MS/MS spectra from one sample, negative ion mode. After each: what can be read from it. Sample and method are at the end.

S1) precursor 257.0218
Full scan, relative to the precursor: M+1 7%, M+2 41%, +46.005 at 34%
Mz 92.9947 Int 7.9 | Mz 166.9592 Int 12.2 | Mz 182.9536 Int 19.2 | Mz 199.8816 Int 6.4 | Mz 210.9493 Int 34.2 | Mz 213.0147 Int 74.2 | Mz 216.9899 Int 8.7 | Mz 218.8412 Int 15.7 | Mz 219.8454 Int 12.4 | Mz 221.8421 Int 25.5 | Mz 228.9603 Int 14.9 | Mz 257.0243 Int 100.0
Reads as nickel adduct ion (NiC6H16N2O3Cl-). Retention time: 19.7 min.

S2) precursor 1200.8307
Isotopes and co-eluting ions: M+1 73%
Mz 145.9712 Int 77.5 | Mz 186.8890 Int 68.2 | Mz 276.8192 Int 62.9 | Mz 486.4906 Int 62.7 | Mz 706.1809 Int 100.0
Best ion formula, uncertain: C62H110N11O12-. This scan alone may not settle the call. Much of the strong signal is not assigned to this ion. Retention time: 19.7 min.

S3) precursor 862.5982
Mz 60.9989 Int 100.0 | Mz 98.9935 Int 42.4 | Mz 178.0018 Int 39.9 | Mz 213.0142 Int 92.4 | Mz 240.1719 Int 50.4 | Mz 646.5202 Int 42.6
Best ion formula, uncertain: C49H85NO9P-. The spectrum may be mixed. Retention time: 19.8 min.

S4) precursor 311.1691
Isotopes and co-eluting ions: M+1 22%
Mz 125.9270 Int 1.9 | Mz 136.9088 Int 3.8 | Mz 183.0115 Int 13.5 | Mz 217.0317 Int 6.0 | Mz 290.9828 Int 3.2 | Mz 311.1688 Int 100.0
C17H27O3S-; most likely C17H28O3S as [M-H]-. No structure assigned. Retention time: 19.9 min.

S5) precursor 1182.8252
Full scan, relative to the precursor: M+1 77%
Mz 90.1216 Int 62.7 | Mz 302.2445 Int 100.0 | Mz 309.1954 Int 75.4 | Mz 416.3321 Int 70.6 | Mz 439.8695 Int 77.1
Best ion formula, uncertain: C62H108N11O11-. Another ion of the same compound would help confirm this. Retention time: 20.0 min.
Peak formulas, by exact mass: 416.3321 = C30H42N-

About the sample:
Organism or sample type: Mus musculus
Mass spectrometer: Thermo Q Exactive HF-X Orbitrap
Preparation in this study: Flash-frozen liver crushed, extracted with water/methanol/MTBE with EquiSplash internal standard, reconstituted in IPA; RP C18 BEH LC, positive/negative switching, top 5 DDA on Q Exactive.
Study design: Mice carrying the p53 K316P mutation, which shifts p53 toward the cytoplasm, show higher liver lipid levels. Liver lipidomics compared four wild type and four K316P mutant mice to probe the mechanism.
Extract: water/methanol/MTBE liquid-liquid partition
Genotype: p53 K316P mutant
Strain: C57BL/6J
Method: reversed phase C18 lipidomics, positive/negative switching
Material: liver
Dataset: p53 K316P mutation results in increased liver triglyceride levels and increased rates of de novo lipogenesis.
